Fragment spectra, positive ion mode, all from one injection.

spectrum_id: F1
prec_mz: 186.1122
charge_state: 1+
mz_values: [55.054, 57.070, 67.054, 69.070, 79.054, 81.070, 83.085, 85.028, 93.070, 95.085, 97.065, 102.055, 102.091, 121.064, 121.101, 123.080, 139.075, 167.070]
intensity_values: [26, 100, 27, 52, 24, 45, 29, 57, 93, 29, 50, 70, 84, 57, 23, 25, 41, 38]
annotation: ["C4H7+", "C4H9+", "C5H7+", "C5H9+", "C6H7+", "C6H9+", "C6H11+", "C4H5O2+", "C7H9+ loss of C2H7NO3", "C7H11+ loss of C2H5NO3", "C6H9O+ loss of C3H7NO2", "C4H8NO2+ loss of C5H8O", "C5H12NO+ loss of C4H4O2", "C8H9O+ loss of CH7NO2", null, "C8H11O+ loss of CH5NO2", "C8H11O2+ loss of CH5NO", null]
Tentative composition C9H16NO3+. This scan alone may not settle the call. It comes off at 0.1 min.

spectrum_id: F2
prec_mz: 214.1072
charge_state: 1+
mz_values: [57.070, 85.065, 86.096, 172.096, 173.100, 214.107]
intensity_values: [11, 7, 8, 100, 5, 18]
annotation: ["C4H9+", "C5H9O+", "C5H12N+", "C8H14NO3+ loss of C2H2O", null, "C10H16NO4+ precursor"]
Ion C10H16NO4+, likely [M+H]+ of C10H15NO4; structure open. It comes off at 0.2 min.

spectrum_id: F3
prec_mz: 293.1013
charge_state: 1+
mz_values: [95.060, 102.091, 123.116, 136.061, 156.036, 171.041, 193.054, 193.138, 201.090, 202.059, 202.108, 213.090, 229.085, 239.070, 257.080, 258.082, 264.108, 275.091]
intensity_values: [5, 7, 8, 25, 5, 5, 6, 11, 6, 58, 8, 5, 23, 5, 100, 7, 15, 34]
annotation: [null, null, null, null, null, null, null, null, "C13H13O2+ loss of C2H4O4", null, null, "C14H13O2+ loss of CH4O4", "C14H13O3+ loss of CH2O2 + H2O", "C15H11O3+ loss of 3 H2O", "C15H13O4+ loss of 2 H2O", null, null, "C15H15O5+ loss of H2O"]
[M+H]+ of C15H16O6; probably Altenuene, COc1cc(O)c2c(c1)C1=CC(O)C(O)CC1(C)OC2=O or a near isomer. It comes off at 0.2 min.
Structure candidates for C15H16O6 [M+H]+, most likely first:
Altenuene, COc1cc(O)c2c(c1)C1=CC(O)C(O)CC1(C)OC2=O: 0.46
COc1cc(O)c2c(c1)C1=C(C)CC(O)C(O)C1OC2=O: 0.03
something else: 0.51

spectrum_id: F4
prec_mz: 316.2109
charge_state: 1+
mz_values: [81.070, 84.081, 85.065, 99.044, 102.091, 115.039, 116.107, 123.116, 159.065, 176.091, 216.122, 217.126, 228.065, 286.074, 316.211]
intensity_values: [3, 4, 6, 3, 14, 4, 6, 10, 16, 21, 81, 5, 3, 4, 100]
annotation: [null, "C5H10N+", "C5H9O+", null, "C5H12NO+", "C5H7O3+", "C6H14NO+", "C9H15+", "C7H11O4+", "C7H14NO4+", "C10H18NO4+", null, null, null, "C16H30NO5+ precursor"]
[M+H]+ of C16H29NO5; best candidate, uncertain: COC(=O)CCC(=O)OCCN1C(C)(C)CC(O)CC1(C)C. It comes off at 0.3 min.
Structure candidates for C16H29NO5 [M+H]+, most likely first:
COC(=O)CCC(=O)OCCN1C(C)(C)CC(O)CC1(C)C: 0.65
C=C(CC(=O)OC)OOCCN1C(C)(C)CC(O)CC1(C)C: 0.06
COC(=O)CCC(=O)OCCN1C(C)(C)CCC(O)C1(C)C: 0.03
something else: 0.26

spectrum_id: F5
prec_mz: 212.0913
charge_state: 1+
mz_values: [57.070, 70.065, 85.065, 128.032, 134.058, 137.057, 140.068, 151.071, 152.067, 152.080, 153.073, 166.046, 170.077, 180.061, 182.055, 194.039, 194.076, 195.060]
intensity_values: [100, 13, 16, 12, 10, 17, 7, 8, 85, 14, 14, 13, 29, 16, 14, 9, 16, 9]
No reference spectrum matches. No formula scored well. By mass alone: 85.065 C5H9O+, 70.065 C4H8N+, 57.070 C4H9+. It comes off at 0.3 min.

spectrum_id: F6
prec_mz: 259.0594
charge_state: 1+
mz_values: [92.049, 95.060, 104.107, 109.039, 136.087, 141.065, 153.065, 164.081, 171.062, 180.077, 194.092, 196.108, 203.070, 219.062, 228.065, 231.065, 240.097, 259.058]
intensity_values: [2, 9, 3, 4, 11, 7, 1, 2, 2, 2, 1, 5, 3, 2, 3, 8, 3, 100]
The ion is C14H11O5+. This scan alone may not settle the call. It comes off at 0.3 min.

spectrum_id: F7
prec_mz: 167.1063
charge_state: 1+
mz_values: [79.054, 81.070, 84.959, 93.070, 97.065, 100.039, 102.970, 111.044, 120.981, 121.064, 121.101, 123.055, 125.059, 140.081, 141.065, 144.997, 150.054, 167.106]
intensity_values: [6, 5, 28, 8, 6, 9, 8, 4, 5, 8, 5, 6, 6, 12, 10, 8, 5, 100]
The ion is C10H15O2+. It comes off at 0.3 min.

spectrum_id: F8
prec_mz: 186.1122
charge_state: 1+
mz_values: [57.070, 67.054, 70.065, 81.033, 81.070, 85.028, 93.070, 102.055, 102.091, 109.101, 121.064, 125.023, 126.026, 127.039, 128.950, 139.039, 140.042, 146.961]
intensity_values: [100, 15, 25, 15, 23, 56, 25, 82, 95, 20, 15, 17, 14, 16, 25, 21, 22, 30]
annotation: ["C4H9+", "C5H7+", "C4H8N+", "C5H5O+", "C6H9+", "C4H5O2+", "C7H9+ loss of C2H7NO3", "C4H8NO2+ loss of C5H8O", "C5H12NO+ loss of C4H4O2", "C8H13+ loss of CH3NO3", "C8H9O+ loss of CH7NO2", null, null, "C6H7O3+ loss of C3H9N", null, null, null, null]
Ion C9H16NO3+, likely [M+H]+ of C9H15NO3; structure open. It comes off at 0.3 min.
Structure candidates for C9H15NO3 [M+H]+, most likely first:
CC(=O)CC(=O)NC(=O)CC(C)C (in silico): 0.07
2-methyl-N-(3-oxobutanoyl)butanamide, CCC(C)C(=O)NC(=O)CC(C)=O: 0.06
N-(3-oxobutanoyl)pentanamide, CCCCC(=O)NC(=O)CC(C)=O: 0.04
something else: 0.83

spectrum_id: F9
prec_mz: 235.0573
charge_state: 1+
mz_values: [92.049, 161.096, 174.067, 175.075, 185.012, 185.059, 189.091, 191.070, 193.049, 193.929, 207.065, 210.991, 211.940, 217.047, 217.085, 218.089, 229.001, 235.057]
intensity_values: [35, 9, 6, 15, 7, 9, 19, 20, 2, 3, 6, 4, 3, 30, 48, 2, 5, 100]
Tentative composition C10H12NaO5+. Another ion of the same compound would help confirm this. It comes off at 0.4 min.

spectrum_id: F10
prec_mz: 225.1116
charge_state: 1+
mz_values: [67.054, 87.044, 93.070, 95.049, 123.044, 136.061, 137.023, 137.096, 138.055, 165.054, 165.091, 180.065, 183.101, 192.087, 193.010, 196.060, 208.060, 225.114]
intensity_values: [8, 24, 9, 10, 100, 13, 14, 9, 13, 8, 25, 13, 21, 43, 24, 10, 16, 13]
annotation: ["C5H7+", "C4H7O2+", "C7H9+", "C6H7O+", "C7H7O2+", null, "C7H5O3+ loss of C5H12O", "C9H13O+ loss of C3H4O3", null, "C9H9O3+ loss of C3H8O", "C10H13O2+ loss of C2H4O2", null, "C10H15O3+ loss of C2H2O", null, null, null, null, "C12H17O4+ precursor"]
Ion C12H17O4+, likely [M+H]+ of C12H16O4; structure open. It comes off at 0.4 min.

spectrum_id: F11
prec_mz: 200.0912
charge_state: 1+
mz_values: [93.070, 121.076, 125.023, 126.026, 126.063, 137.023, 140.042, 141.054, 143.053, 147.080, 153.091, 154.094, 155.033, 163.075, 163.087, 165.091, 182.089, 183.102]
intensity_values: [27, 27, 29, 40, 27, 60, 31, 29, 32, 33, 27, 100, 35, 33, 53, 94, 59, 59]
Tentative composition C9H14NO4+. It comes off at 0.4 min.

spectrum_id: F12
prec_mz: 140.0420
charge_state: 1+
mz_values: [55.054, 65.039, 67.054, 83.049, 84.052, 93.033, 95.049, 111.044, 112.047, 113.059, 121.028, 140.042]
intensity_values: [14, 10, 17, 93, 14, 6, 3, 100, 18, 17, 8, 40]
The ion is C7H7O3+. The selected precursor is its M+1 isotope peak. It comes off at 0.5 min.

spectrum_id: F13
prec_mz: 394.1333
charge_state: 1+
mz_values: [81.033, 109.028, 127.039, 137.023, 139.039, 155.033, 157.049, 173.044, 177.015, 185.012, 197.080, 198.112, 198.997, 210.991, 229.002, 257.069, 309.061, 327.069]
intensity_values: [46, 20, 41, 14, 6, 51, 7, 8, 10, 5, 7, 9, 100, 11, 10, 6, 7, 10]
annotation: ["C5H5O+", "C6H5O2+", "C6H7O3+", "C7H5O3+", "C7H7O3+", "C7H7O4+", "C7H9O4+", "C7H9O5+", null, null, "C10H13O4+", "C10H16NO3+", null, null, null, null, "C14H13O8+ loss of CH11NO3", "C14H15O9+ loss of CH9NO2"]
Ion C15H24NO11+, likely [M+NH4]+ of C15H20O11; structure open. It comes off at 0.5 min.

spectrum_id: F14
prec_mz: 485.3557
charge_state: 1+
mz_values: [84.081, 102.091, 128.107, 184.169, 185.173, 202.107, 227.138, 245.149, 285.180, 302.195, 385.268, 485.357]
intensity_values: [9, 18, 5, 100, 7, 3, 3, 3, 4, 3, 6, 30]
annotation: ["C5H10N+", "C5H12NO+", "C7H14NO+", "C11H22NO+", null, null, null, null, "C14H25N2O4+", null, "C20H37N2O5+", "C26H49N2O6+ precursor"]
Tentative composition C26H49N2O6+. It comes off at 0.5 min.
Structure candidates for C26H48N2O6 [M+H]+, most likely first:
CC1(C)CC(O)CC(C)(C)N1CCOC(=O)CCC(=O)OCCN1C(C)(C)CC(O)CC1(C)C (in silico): 0.16
something else: 0.84

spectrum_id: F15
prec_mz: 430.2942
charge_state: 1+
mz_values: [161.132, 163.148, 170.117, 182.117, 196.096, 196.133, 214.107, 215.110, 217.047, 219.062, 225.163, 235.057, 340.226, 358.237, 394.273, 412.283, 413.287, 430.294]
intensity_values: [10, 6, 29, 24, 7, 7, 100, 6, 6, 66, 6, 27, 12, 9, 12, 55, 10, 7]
annotation: ["C12H17+", "C12H19+", "C9H16NO2+ from *c1c(O)c(C(C)CC)n(C)c1O", "C10H16NO2+", "C10H14NO3+ from *C(=O)c1c(O)c(C(C)CC)n(C)c1O", "C11H18NO2+", "C10H16NO4+", null, null, null, "C17H21+", null, "C22H30NO2+ loss of C4H10O2", "C22H32NO3+ from *C1C=CC2CC(C)CC(C)C2C1C(=O)c1c(O)c(C(C)CC)n(C)c1O", "C26H36NO2+ loss of 2 H2O", "C26H38NO3+ loss of H2O", null, "C26H40NO4+ precursor"]
[M+H]+ of C26H39NO4, probably CCC(C)c1c(O)c(C(=O)C2C3C(C)CC(C)CC3C=CC2C2(C)OC2C)c(O)n1C. It comes off at 0.5 min.
Structure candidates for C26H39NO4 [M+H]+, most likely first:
CCC(C)c1c(O)c(C(=O)C2C3C(C)CC(C)CC3C=CC2C2(C)OC2C)c(O)n1C: 0.72
C=C(C(C)O)C1C=CC2CC(C)CC(C)C2C1C(O)=C1C(=O)C(C(C)CC)N(C)C1=O: 0.08
CC1=CC2CC(C)CC(C)C2C(C(=O)C2=C(O)C(C(C)C)N(C)C2=O)C1C1(C)OC1C: 0.03
something else: 0.17

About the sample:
Source: Alternaria
MS platform: Q Exactive
Run details: time: 3 weeks; material: fungal culture extract; method: C18 reverse phase, positive ESI, Q Exactive; extract: ethyl acetate
Project: Chemical and Genetic Fungal Diversity
Accession: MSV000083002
